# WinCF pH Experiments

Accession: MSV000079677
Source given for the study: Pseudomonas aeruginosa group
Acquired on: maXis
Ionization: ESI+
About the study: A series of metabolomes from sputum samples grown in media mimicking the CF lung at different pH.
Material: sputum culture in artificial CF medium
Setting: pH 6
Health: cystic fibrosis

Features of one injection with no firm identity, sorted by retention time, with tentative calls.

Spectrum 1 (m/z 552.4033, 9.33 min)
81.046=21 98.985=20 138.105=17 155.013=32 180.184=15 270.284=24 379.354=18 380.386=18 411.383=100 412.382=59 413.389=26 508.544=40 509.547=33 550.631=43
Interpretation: Tentative composition C28H59NO7P+.

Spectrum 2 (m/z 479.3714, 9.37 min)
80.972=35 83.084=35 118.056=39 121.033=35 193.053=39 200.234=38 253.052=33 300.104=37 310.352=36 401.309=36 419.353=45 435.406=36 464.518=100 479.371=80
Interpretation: No confident formula. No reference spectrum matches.

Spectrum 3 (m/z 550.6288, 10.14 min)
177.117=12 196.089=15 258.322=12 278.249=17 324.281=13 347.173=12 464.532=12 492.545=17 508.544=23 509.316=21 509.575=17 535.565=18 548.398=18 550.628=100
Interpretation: Tentative composition C38H80N+. Much of the strong signal is not assigned to this ion.

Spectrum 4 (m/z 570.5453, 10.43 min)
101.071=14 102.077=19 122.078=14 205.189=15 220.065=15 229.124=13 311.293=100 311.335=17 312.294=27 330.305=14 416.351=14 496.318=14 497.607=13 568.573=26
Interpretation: Fragments with one fitting formula: 101.071 C4H9N2O+. No confident formula. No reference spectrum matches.

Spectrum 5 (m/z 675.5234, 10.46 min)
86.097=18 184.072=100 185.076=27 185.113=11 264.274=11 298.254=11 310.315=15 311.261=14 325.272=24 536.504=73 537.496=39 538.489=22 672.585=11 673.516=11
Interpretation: Fragments with one fitting formula: 86.097 C5H12N+. No confident formula. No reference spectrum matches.

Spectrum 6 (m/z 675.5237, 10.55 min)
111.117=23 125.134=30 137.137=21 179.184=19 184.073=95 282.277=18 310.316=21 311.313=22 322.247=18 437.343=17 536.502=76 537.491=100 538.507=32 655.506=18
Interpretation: Fragments with one fitting formula: 111.117 C8H15+. No confident formula. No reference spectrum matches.

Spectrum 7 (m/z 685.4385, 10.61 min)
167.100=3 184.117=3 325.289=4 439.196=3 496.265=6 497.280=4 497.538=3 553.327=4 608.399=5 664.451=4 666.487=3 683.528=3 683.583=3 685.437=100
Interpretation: Tentative composition C42H63NaO4P+. This ion alone may not settle the call.

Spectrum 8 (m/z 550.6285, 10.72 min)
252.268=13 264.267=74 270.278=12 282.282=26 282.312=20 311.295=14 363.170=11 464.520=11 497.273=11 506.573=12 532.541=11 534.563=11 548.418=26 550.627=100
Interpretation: Tentative composition C38H80N+.

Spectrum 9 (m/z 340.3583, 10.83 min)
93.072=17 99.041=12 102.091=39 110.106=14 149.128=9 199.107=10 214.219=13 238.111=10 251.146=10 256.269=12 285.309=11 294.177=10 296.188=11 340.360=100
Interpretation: No confident formula. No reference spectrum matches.

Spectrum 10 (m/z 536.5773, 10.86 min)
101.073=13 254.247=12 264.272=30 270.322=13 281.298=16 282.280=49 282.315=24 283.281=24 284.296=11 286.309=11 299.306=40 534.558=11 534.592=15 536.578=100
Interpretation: Tentative composition C36H74NO+. This scan alone may not settle the call.

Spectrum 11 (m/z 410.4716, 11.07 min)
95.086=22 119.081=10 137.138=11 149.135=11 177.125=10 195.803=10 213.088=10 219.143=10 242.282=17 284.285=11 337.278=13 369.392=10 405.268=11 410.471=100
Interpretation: Tentative composition C28H60N+.

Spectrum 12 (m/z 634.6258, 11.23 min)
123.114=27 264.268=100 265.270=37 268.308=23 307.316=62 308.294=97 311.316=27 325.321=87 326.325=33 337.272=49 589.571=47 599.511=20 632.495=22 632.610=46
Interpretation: No confident formula. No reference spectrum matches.

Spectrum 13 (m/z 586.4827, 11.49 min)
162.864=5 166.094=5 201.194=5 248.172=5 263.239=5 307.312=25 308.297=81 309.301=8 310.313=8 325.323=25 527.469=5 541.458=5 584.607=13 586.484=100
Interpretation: No confident formula. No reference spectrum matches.

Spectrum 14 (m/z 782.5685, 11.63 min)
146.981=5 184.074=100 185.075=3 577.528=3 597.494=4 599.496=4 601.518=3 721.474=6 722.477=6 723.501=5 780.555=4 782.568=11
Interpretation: Probably PC 36:4, C44H80NO8P, as [M+H]+. (p = 0.90)

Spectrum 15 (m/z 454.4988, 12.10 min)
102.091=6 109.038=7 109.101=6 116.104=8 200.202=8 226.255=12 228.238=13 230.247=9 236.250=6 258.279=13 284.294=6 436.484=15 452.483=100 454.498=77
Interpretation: Tentative composition C30H64NO+.

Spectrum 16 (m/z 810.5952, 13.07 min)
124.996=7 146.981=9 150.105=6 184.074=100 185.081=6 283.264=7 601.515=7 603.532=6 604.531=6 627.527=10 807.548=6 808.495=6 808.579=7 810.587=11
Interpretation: Probably PC 38:4, C46H84NO8P, as [M+H]+. This scan alone may not settle the call. (p = 0.71).
Fragment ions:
  604.531: C38H70NO4+
  603.532: C39H71O4+
  601.515: C39H69O4+
  283.264: C18H35O2+
  185.081: C9H13O4+

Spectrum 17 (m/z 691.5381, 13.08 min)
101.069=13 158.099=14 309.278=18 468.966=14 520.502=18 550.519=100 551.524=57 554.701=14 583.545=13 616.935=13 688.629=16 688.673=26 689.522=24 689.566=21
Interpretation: Tentative composition C37H76N2O7P+. This scan alone may not settle the call. (p = 0.81).
Fragment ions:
  550.519: C35H68NO3+ (loss of C2H8NO4P)
  309.278: C20H37O2+

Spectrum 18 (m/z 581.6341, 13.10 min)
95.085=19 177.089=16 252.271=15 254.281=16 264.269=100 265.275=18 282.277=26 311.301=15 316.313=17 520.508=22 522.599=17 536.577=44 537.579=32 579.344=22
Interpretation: Mass differences fit C2H7N to 536.577. Fragments with one fitting formula: 95.085 C7H11+. No confident formula. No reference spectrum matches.

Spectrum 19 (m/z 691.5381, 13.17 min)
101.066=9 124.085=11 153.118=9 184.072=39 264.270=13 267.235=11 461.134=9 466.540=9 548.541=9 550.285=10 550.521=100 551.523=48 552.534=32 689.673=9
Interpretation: Tentative composition C37H76N2O7P+. (p = 0.62).
Fragment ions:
  552.534: C35H70NO3+ (loss of C2H6NO4P)
  550.521: C35H68NO3+ (loss of C2H8NO4P)
  548.541: C36H70NO2+ (loss of CH6NO5P)
